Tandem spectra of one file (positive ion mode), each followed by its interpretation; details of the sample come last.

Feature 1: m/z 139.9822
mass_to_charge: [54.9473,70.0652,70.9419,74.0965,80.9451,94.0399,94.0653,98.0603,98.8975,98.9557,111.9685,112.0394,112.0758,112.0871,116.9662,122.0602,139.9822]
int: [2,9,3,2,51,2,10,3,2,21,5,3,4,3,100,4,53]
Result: Likely inorganic or metal-containing ion. (p = 0.80). Eluted at 1.5 min.

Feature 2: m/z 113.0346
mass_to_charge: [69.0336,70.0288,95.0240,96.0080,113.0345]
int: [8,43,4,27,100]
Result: Tentatively Uracil, O=c1cc[nH]c(=O)[nH]1 or a related isomer (C4H4N2O2, [M+H]+). (p = 0.58). Eluted at 1.6 min.
Chance of each structure for C4H4N2O2 [M+H]+: Uracil, O=c1cc[nH]c(=O)[nH]1 0.40 | something else 0.60
Peaks: 70.0288 C3H4NO+ loss of HNCO | 95.0240 C4H3N2O+ loss of H2O | 96.0080 C4H2NO2+ loss of NH3 | 113.0345 C4H5N2O2+ precursor

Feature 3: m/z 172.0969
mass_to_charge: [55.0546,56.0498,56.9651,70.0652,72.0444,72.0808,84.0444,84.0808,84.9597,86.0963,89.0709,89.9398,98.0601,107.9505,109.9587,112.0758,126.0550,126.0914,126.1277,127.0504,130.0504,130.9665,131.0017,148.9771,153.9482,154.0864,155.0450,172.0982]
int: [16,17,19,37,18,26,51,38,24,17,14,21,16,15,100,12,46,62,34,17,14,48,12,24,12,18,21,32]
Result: Likely formula C8H13NO3 ([M+H]+, ion C8H14NO3+). (p = 0.81). Eluted at 1.6 min.
Peaks: 55.0546 C4H7+ | 56.0498 C3H6N+ | 70.0652 C4H8N+ | 72.0444 C3H6NO+ | 72.0808 C4H10N+ | 84.0444 C4H6NO+ loss of C4H8O2 | 84.0808 C5H10N+ loss of C3H4O3 | 86.0963 C5H12N+ loss of C3H2O3 | 98.0601 C5H8NO+ loss of C3H6O2 | 112.0758 C6H10NO+ loss of C2H4O2 | 126.0550 C6H8NO2+ loss of C2H6O | 126.0914 C7H12NO+ loss of CH2O2 | 130.0504 C5H8NO3+ loss of C3H6 | 154.0864 C8H12NO2+ loss of H2O | 172.0982 C8H14NO3+ precursor

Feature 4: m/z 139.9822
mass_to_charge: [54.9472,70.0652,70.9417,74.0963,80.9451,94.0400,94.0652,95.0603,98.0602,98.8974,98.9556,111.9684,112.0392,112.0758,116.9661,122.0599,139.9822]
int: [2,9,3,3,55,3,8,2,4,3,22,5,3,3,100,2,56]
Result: Likely inorganic or metal-containing ion. (p = 0.80). Eluted at 1.7 min.

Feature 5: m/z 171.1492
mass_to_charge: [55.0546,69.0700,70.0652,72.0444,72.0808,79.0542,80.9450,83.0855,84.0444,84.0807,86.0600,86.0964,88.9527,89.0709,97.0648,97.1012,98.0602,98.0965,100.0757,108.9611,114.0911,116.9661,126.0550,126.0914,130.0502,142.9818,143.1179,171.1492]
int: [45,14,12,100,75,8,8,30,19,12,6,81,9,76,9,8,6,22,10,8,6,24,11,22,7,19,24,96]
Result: Likely formula C9H18N2O ([M+H]+, ion C9H19N2O+). (p = 0.89). Eluted at 1.5 min.
Chance of each structure for C9H18N2O [M+H]+: 3-Cyclohexyl-1,1-dimethylurea, CN(C)C(=O)NC1CCCCC1 0.15 | [(E)-hex-2-enyl] N,N-dimethylcarbamimidate, CCCC=CCOC(=N)N(C)C 0.04 | something else 0.81
Peaks: 55.0546 C4H7+ | 69.0700 C5H9+ | 70.0652 C4H8N+ | 72.0444 C3H6NO+ loss of C6H13N | 72.0808 C4H10N+ loss of C5H9NO | 79.0542 C6H7+ loss of C3H12N2O | 83.0855 C6H11+ loss of C3H8N2O | 84.0444 C4H6NO+ loss of C5H13N | 84.0807 C5H10N+ loss of C4H9NO | 86.0600 C4H8NO+ loss of C5H11N | 86.0964 C5H12N+ loss of C4H7NO | 89.0709 C3H9N2O+ loss of C6H10 | 97.0648 C6H9O+ loss of C3H10N2 | 97.1012 C7H13+ loss of C2H6N2O | 98.0602 C5H8NO+ loss of C4H11N | 98.0965 C6H12N+ loss of C3H7NO | 100.0757 C5H10NO+ loss of C4H9N | 114.0911 C6H12NO+ loss of C3H7N | 126.0914 C7H12NO+ loss of C2H7N | 143.1179 C7H15N2O+ loss of C2H4 | 171.1492 C9H19N2O+ precursor

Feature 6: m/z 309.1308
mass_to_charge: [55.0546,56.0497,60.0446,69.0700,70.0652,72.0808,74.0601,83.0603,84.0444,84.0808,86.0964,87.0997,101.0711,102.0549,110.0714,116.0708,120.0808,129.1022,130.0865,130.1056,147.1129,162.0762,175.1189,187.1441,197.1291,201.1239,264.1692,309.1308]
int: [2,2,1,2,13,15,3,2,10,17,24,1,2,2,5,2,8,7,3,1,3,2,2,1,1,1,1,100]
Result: Small ions: 162.0762 C6H12NO4+, 147.1129 C6H15N2O2+, 130.0865 C6H12NO2+, 129.1022 C6H13N2O+, 120.0808 C8H10N+, 116.0708 C5H10NO2+, 110.0714 C5H8N3+, 102.0549 C4H8NO2+, 101.0711 C4H9N2O+, 86.0964 C5H12N+, 84.0808 C5H10N+, 84.0444 C4H6NO+, 83.0603 C4H7N2+, 74.0601 C3H8NO+, 72.0808 C4H10N+, 70.0652 C4H8N+, 69.0700 C5H9+, 60.0446 C2H6NO+, 56.0497 C3H6N+, 55.0546 C4H7+. Possible markers: 120.0808 (phenylalanine immonium), 110.0714 (histidine immonium), 86.0964 (leucine or isoleucine immonium). Candidate ion formulas, none certain: C12H17N6O4+, score 0.38. Eluted at 1.7 min.

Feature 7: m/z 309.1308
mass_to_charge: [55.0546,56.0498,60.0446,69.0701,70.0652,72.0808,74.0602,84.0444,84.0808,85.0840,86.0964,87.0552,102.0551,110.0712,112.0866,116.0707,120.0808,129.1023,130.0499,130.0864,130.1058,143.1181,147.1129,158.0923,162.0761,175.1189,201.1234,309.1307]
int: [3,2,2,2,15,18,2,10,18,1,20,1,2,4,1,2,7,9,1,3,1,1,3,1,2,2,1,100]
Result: Small ions: 162.0761 C6H12NO4+, 158.0923 C6H12N3O2+, 147.1129 C6H15N2O2+, 130.0864 C6H12NO2+, 130.0499 C5H8NO3+, 129.1023 C6H13N2O+, 120.0808 C8H10N+, 116.0707 C5H10NO2+, 110.0712 C5H8N3+, 102.0551 C4H8NO2+, 87.0552 C3H7N2O+, 86.0964 C5H12N+, 84.0808 C5H10N+, 84.0444 C4H6NO+, 74.0602 C3H8NO+, 72.0808 C4H10N+, 70.0652 C4H8N+, 69.0701 C5H9+, 60.0446 C2H6NO+, 56.0498 C3H6N+, 55.0546 C4H7+. Possible markers: 120.0808 (phenylalanine immonium), 110.0712 (histidine immonium), 86.0964 (leucine or isoleucine immonium). Candidate ion formulas, none certain: C12H17N6O4+, score 0.40. Eluted at 1.5 min.

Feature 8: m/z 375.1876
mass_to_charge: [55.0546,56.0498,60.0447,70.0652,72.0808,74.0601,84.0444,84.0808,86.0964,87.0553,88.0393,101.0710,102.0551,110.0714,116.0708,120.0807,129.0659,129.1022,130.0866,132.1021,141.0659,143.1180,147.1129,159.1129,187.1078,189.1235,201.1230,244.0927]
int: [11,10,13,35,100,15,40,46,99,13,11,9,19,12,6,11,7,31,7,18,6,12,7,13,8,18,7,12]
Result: Likely formula C15H26N4O7 ([M+H]+, ion C15H27N4O7+). (p = 0.79). Eluted at 1.6 min.
Chance of each structure for C15H26N4O7 [M+H]+: Gln-Asp-Ile, CCC(C)C(NC(=O)C(CC(=O)O)NC(=O)C(N)CCC(N)=O)C(=O)O 0.07 | Asn-Glu-Ile, CCC(C)C(NC(=O)C(CCC(=O)O)NC(=O)C(N)CC(N)=O)C(=O)O 0.03 | something else 0.90
Peaks: 55.0546 C4H7+ | 56.0498 C3H6N+ | 60.0447 C2H6NO+ | 70.0652 C4H8N+ | 72.0808 C4H10N+ | 74.0601 C3H8NO+ | 84.0444 C4H6NO+ | 84.0808 C5H10N+ | 86.0964 C5H12N+ | 87.0553 C3H7N2O+ | 88.0393 C3H6NO2+ | 101.0710 C4H9N2O+ | 102.0551 C4H8NO2+ | 110.0714 C5H8N3+ | 116.0708 C5H10NO2+ | 120.0807 C8H10N+ | 129.0659 C5H9N2O2+ | 129.1022 C6H13N2O+ | 130.0866 C6H12NO2+ | 132.1021 C6H14NO2+ | 141.0659 C6H9N2O2+ | 143.1180 C7H15N2O+ | 147.1129 C6H15N2O2+ | 159.1129 C7H15N2O2+ | 187.1078 C8H15N2O3+ | 189.1235 C8H17N2O3+ | 201.1230 C9H17N2O3+ | 244.0927 C9H14N3O5+

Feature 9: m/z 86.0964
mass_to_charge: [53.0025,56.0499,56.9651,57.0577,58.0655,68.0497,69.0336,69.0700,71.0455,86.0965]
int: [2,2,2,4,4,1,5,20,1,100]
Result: Likely formula C5H11N ([M+H]+, ion C5H12N+). (p = 0.80). Eluted at 1.6 min.
Chance of each structure for C5H11N [M+H]+: pentan-2-imine, CCCC(C)=N 0.05 | Piperidine, C1CCNCC1 0.05 | something else 0.90
Peaks: 56.0499 C3H6N+ loss of C2H6 | 58.0655 C3H8N+ loss of C2H4 | 69.0700 C5H9+ loss of NH3 | 86.0965 C5H12N+ precursor

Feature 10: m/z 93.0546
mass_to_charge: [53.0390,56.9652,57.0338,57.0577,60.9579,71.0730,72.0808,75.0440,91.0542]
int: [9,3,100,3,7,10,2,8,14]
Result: Likely Glycerol, OCC(O)CO (C3H8O3, [M+H]+). Likely class: Organooxygen compounds. (p = 0.79). Eluted at 1.6 min.
Chance of each structure for C3H8O3 [M+H]+: Glycerol, OCC(O)CO 0.79 | something else 0.21
Peaks: 57.0338 C3H5O+ loss of 2 H2O | 75.0440 C3H7O2+ loss of H2O

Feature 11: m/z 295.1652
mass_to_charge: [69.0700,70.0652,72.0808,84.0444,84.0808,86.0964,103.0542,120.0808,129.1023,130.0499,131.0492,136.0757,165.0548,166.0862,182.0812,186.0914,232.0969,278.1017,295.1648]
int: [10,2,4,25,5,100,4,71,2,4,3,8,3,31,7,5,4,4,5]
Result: Likely H-Tyr-Leu-OH, CC(C)CC(NC(=O)C(N)Cc1ccc(O)cc1)C(=O)O or a close isomer (C15H22N2O4, [M+H]+). Likely class: Carboxylic acids and derivatives. (p = 0.75). Eluted at 1.7 min.
Peaks: 69.0700 C5H9+ | 72.0808 C4H10N+ | 84.0444 C4H6NO+ | 84.0808 C5H10N+ | 86.0964 C5H12N+ | 103.0542 C8H7+ | 120.0808 C8H10N+ | 136.0757 C8H10NO+ | 166.0862 C9H12NO2+ | 182.0812 C9H12NO3+ | 186.0914 C12H12NO+ | 295.1648 C15H23N2O4+ precursor

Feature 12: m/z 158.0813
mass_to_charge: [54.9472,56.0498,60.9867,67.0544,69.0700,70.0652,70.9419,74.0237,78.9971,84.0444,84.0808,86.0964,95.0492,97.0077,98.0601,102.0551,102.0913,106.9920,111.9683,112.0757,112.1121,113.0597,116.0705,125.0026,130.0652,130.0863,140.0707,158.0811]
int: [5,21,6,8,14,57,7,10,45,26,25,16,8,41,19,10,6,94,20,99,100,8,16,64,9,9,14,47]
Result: Composition C7H12NO3+; not identified further. Eluted at 1.7 min.

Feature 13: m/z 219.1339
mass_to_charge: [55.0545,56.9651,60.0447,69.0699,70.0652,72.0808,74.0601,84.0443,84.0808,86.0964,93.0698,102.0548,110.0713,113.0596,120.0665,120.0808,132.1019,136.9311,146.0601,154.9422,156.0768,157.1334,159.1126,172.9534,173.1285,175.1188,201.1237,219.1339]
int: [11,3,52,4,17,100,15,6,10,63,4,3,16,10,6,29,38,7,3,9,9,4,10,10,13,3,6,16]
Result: Likely formula C9H18N2O4 ([M+H]+, ion C9H19N2O4+). (p = 0.97). Eluted at 1.7 min.
Chance of each structure for C9H18N2O4 [M+H]+: Serylleucine, CC(C)CC(NC(=O)C(N)CO)C(=O)O 0.30 | Ser-Ile, CCC(C)C(NC(=O)C(N)CO)C(=O)O 0.13 | something else 0.57
Peaks: 55.0545 C4H7+ | 60.0447 C2H6NO+ | 69.0699 C5H9+ | 70.0652 C4H8N+ | 72.0808 C4H10N+ | 74.0601 C3H8NO+ | 84.0443 C4H6NO+ | 84.0808 C5H10N+ | 86.0964 C5H12N+ | 113.0596 C6H9O2+ | 120.0665 C4H10NO3+ loss of C5H9NO | 120.0808 C8H10N+ loss of CH9NO4 | 132.1019 C6H14NO2+ loss of C3H5NO2 | 157.1334 C8H17N2O+ loss of CH2O3 | 159.1126 C7H15N2O2+ loss of C2H4O2 | 173.1285 C8H17N2O2+ loss of CH2O2 | 201.1237 C9H17N2O3+ loss of H2O | 219.1339 C9H19N2O4+ precursor

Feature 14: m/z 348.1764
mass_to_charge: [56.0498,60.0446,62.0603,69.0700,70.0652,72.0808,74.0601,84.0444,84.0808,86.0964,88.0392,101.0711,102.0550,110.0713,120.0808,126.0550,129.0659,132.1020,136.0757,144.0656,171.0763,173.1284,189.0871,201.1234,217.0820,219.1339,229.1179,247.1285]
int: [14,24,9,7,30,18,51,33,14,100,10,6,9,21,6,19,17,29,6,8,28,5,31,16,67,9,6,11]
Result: Tentatively Thr-Asp-Ile, CCC(C)C(NC(=O)C(CC(=O)O)NC(=O)C(N)C(C)O)C(=O)O or a related isomer (C14H25N3O7, [M+H]+). (p = 0.52). Eluted at 1.6 min.
Chance of each structure for C14H25N3O7 [M+H]+: Thr-Asp-Ile, CCC(C)C(NC(=O)C(CC(=O)O)NC(=O)C(N)C(C)O)C(=O)O 0.29 | Thr-Asp-Leu, CC(C)CC(NC(=O)C(CC(=O)O)NC(=O)C(N)C(C)O)C(=O)O 0.10 | something else 0.61
Peaks: 56.0498 C3H6N+ | 60.0446 C2H6NO+ | 62.0603 C2H8NO+ | 69.0700 C5H9+ | 70.0652 C4H8N+ | 72.0808 C4H10N+ | 74.0601 C3H8NO+ | 84.0444 C4H6NO+ | 84.0808 C5H10N+ | 86.0964 C5H12N+ | 88.0392 C3H6NO2+ | 101.0711 C4H9N2O+ | 102.0550 C4H8NO2+ | 110.0713 C5H8N3+ | 120.0808 C8H10N+ | 126.0550 C6H8NO2+ | 129.0659 C5H9N2O2+ | 132.1020 C6H14NO2+ | 136.0757 C8H10NO+ | 144.0656 C6H10NO3+ | 171.0763 C7H11N2O3+ | 173.1284 C8H17N2O2+ | 189.0871 C7H13N2O4+ | 201.1234 C9H17N2O3+ | 217.0820 C8H13N2O5+ | 219.1339 C9H19N2O4+ | 229.1179 C10H17N2O4+ | 247.1285 C10H19N2O5+

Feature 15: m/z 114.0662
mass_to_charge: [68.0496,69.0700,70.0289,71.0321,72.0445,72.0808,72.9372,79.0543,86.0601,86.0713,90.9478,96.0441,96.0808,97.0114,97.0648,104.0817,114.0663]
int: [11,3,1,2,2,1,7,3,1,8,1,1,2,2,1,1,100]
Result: Composition C4H8N3O+; not identified further. Eluted at 1.7 min.

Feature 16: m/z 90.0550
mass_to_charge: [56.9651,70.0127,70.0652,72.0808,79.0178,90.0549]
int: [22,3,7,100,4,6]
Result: Composition C3H8NO2+; not identified further. Much of the strong signal is not assigned to this ion. Eluted at 1.6 min.

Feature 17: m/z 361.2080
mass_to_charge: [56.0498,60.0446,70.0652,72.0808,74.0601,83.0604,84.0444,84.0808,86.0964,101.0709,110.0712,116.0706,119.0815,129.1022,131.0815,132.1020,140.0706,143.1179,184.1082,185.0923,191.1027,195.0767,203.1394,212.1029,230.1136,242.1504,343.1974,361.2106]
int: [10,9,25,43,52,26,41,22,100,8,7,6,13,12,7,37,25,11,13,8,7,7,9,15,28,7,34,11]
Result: Tentatively Gln-Thr-Leu, CC(C)CC(NC(=O)C(NC(=O)C(N)CCC(N)=O)C(C)O)C(=O)O or a related isomer (C15H28N4O6, [M+H]+). (p = 0.51). Eluted at 1.6 min.
Chance of each structure for C15H28N4O6 [M+H]+: Gln-Thr-Leu, CC(C)CC(NC(=O)C(NC(=O)C(N)CCC(N)=O)C(C)O)C(=O)O 0.30 | Gln-Thr-Ile, CCC(C)C(NC(=O)C(NC(=O)C(N)CCC(N)=O)C(C)O)C(=O)O 0.11 | something else 0.59
Peaks: 56.0498 C3H6N+ | 60.0446 C2H6NO+ | 70.0652 C4H8N+ | 72.0808 C4H10N+ | 74.0601 C3H8NO+ | 83.0604 C4H7N2+ | 84.0444 C4H6NO+ | 84.0808 C5H10N+ | 86.0964 C5H12N+ | 101.0709 C4H9N2O+ | 110.0712 C5H8N3+ | 116.0706 C5H10NO2+ | 119.0815 C4H11N2O2+ | 129.1022 C6H13N2O+ | 131.0815 C5H11N2O2+ | 132.1020 C6H14NO2+ | 140.0706 C7H10NO2+ | 143.1179 C7H15N2O+ | 184.1082 C8H14N3O2+ | 185.0923 C8H13N2O3+ | 191.1027 C7H15N2O4+ | 195.0767 C9H11N2O3+ | 203.1394 C9H19N2O3+ | 212.1029 C9H14N3O3+ | 230.1136 C9H16N3O4+ | 242.1504 C11H20N3O3+ | 343.1974 C15H27N4O5+ loss of H2O | 361.2106 C15H29N4O6+ precursor

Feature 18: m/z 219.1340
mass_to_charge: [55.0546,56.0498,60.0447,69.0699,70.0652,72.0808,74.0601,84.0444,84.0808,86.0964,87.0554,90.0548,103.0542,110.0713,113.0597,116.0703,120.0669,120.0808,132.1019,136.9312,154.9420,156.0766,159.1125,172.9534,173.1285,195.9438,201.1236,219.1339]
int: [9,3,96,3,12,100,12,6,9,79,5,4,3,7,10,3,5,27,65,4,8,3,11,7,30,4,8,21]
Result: Likely formula C9H18N2O4 ([M+H]+, ion C9H19N2O4+). Likely class: Carboxylic acids and derivatives. (p = 0.99). Eluted at 1.5 min.
Chance of each structure for C9H18N2O4 [M+H]+: Serylleucine, CC(C)CC(NC(=O)C(N)CO)C(=O)O 0.30 | Ser-Ile, CCC(C)C(NC(=O)C(N)CO)C(=O)O 0.13 | something else 0.57
Peaks: 55.0546 C4H7+ | 60.0447 C2H6NO+ | 70.0652 C4H8N+ | 72.0808 C4H10N+ | 74.0601 C3H8NO+ | 84.0444 C4H6NO+ | 84.0808 C5H10N+ | 86.0964 C5H12N+ | 87.0554 C3H7N2O+ | 113.0597 C6H9O2+ | 120.0808 C8H10N+ loss of CH9NO4 | 132.1019 C6H14NO2+ loss of C3H5NO2 | 159.1125 C7H15N2O2+ loss of C2H4O2 | 173.1285 C8H17N2O2+ loss of CH2O2 | 201.1236 C9H17N2O3+ loss of H2O | 219.1339 C9H19N2O4+ precursor

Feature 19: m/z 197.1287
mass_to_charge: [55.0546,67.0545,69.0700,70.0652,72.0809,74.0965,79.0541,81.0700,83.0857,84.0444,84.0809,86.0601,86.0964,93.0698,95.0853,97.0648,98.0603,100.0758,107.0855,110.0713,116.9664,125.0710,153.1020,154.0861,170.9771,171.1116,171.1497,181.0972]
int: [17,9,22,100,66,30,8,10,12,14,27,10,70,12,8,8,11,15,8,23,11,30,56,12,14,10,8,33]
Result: Best ion formula, uncertain: C10H17N2O2+. (p = 0.78). Eluted at 1.5 min.
Peaks: 55.0546 C4H7+ | 67.0545 C5H7+ | 69.0700 C5H9+ | 70.0652 C4H8N+ | 72.0809 C4H10N+ | 74.0965 C4H12N+ | 79.0541 C6H7+ | 81.0700 C6H9+ | 83.0857 C6H11+ | 84.0444 C4H6NO+ | 84.0809 C5H10N+ | 86.0601 C4H8NO+ | 86.0964 C5H12N+ | 93.0698 C7H9+ | 95.0853 C7H11+ | 97.0648 C6H9O+ | 98.0603 C5H8NO+ loss of C5H9NO | 100.0758 C5H10NO+ loss of C5H7NO | 107.0855 C8H11+ loss of C2H6N2O2 | 125.0710 C6H9N2O+ loss of C4H8O | 153.1020 C8H13N2O+ loss of C2H4O | 154.0861 C8H12NO2+ loss of C2H5N | 181.0972 C9H13N2O2+ loss of CH4

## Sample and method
Source: Mus musculus
Acquired on: Q Exactive
Preparation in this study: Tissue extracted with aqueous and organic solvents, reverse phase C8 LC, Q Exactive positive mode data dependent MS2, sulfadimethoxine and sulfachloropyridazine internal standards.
Sample metadata: health: healthy; distance from anus: 35 cm; treatment: uninfected control; method: C8 reverse phase, positive mode, Q Exactive ddMS2; material: small intestine tissue; setting: jejunum; time: 12 days post infection
Data set: Mice GIMap Small-Intestine Positive
